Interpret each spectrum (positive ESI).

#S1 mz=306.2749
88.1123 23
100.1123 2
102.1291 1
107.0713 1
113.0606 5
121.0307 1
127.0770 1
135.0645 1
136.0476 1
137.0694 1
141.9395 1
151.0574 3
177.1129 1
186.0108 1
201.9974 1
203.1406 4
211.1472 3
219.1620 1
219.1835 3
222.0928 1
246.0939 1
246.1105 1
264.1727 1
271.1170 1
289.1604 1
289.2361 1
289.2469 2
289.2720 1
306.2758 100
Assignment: Small ions: 100.1123 C6H14N+, 88.1123 C5H14N+. Tentative formulas, best first: C15H36N3O3+ (score 0.19, explains 50%). Eluted at 204 s.

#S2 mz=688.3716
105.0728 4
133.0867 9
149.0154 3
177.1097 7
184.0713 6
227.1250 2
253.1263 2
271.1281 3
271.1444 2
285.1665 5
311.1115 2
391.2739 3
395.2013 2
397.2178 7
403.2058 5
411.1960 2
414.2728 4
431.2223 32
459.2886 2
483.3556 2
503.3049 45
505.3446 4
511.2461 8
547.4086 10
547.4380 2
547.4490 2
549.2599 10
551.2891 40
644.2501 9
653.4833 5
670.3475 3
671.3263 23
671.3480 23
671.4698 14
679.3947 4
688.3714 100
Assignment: Precursor loses NH3 to 671.3480. Small ions: 133.0867 C6H13O3+. Possible markers: 133.0867 (polyethylene glycol unit). Eluted at 220 s.

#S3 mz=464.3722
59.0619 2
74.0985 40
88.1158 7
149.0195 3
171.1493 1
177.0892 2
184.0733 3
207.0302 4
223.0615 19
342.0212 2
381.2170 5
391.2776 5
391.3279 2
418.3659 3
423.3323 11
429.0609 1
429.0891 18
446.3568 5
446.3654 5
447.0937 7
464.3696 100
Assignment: Best ion formula, uncertain: C28H50NO4+. This scan alone may not settle the call. Eluted at 202 s.

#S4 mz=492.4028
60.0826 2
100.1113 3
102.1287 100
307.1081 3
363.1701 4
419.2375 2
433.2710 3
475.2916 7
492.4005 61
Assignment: Best ion formula, uncertain: C30H54NO4+. This scan alone may not settle the call. Estimated probability 0.79. Eluted at 202 s.

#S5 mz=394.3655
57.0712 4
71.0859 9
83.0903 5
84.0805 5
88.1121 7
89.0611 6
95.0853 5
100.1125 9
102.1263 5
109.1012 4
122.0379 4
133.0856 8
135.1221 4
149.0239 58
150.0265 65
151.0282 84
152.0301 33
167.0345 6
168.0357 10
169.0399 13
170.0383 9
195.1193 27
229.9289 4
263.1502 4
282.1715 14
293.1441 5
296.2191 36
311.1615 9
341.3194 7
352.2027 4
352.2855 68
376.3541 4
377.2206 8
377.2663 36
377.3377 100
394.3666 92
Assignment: Precursor loses NH3 to 377.3377. Small ions: 100.1125 C6H14N+, 88.1121 C5H14N+, 71.0859 C5H11+. Eluted at 212 s.

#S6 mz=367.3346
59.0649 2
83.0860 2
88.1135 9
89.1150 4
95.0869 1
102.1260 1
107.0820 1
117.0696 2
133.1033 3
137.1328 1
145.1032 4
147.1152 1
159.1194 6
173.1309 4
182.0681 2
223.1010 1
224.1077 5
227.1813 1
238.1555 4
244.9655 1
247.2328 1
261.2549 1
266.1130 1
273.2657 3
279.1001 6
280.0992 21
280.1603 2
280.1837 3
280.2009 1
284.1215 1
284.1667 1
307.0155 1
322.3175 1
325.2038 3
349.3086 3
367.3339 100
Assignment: Composition C27H43+; not identified further. This scan alone may not settle the call. Eluted at 220 s.

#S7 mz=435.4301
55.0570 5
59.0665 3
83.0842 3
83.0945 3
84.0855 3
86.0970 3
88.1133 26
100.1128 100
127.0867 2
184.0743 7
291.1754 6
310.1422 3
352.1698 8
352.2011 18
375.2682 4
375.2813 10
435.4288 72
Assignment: Best ion formula, uncertain: C28H55N2O+. This scan alone may not settle the call. Estimated probability 0.72. Eluted at 230 s.
Peaks: m/z 100.1128 C6H14N+ | m/z 435.4288 precursor

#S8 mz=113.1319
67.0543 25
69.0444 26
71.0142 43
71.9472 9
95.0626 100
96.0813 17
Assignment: Unknown. Eluted at 204 s.

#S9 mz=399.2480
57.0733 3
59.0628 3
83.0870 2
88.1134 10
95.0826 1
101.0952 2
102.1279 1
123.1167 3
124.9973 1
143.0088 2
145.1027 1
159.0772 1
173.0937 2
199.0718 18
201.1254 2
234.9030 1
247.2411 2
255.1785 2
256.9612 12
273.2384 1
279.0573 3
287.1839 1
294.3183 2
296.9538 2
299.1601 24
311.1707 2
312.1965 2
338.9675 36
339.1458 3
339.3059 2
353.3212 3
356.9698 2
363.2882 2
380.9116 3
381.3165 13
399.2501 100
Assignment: Best ion formula, uncertain: C18H40O7P+. This spectrum alone may not be enough to confirm it. Eluted at 254 s.

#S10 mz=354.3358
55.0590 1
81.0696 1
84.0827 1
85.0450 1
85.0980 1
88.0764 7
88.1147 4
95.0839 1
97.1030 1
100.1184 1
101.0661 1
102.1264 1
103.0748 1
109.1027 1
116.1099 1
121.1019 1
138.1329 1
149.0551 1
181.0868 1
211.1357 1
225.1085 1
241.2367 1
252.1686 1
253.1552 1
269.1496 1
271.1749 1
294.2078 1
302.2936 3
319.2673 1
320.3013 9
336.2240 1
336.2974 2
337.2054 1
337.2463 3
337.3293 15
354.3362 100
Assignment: Best ion formula, uncertain: C22H44NO2+. Eluted at 232 s.

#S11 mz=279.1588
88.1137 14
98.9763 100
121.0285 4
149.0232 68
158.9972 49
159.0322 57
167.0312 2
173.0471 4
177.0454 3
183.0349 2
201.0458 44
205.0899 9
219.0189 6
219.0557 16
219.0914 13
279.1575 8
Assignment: Reads as calcium adduct ion (CaC10H27N2O4+). Estimated probability 0.73. Eluted at 235 s.

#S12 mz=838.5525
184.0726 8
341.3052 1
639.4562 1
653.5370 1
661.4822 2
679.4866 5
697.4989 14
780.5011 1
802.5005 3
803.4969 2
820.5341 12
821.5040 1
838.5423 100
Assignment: Best ion formula, uncertain: C46H81NO10P+. Likely class: Glycerophospholipids. This scan alone may not settle the call. Estimated probability 0.86. Eluted at 221 s.
Peaks: m/z 184.0726 C5H15NO4P+ | m/z 341.3052 C21H41O3+ | m/z 639.4562 C33H68O9P+

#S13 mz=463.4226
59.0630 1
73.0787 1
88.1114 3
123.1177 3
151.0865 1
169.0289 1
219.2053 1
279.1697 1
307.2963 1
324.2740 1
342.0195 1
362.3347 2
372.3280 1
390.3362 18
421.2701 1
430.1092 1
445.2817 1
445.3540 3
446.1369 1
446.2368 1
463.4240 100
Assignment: Small ions: 123.1177 C9H15+, 88.1114 C5H14N+. Tentative formulas, best first: C29H55N2O2+ (score 0.16, explains 43%). Eluted at 223 s.

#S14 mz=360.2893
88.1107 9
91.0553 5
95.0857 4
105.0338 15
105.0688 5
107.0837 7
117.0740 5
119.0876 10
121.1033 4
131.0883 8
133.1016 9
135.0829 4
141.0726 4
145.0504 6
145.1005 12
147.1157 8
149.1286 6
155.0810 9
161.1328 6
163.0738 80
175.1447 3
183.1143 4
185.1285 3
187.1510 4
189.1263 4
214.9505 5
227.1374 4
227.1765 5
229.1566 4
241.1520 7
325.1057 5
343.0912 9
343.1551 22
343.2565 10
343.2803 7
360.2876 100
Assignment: Best ion formula, uncertain: C23H38NO2+. This scan alone may not settle the call. Eluted at 222 s.

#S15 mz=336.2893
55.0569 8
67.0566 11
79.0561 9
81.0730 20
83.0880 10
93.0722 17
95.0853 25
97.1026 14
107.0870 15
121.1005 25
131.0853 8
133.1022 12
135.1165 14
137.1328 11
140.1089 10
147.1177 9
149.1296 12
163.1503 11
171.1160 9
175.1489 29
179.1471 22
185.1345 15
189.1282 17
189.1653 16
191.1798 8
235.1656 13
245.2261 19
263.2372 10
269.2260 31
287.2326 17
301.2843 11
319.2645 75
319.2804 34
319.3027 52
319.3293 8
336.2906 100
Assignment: Composition C21H38NO2+; not identified further. This scan alone may not settle the call. Eluted at 237 s.

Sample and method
Organism or sample type: Mus musculus
Material: retina
Health: diabetic
Genotype: db/db
Enos background: +/+
Title: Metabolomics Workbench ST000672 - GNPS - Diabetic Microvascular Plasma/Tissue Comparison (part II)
Tags: Metabolomics Workbench, ST000672, MS analysis
MassIVE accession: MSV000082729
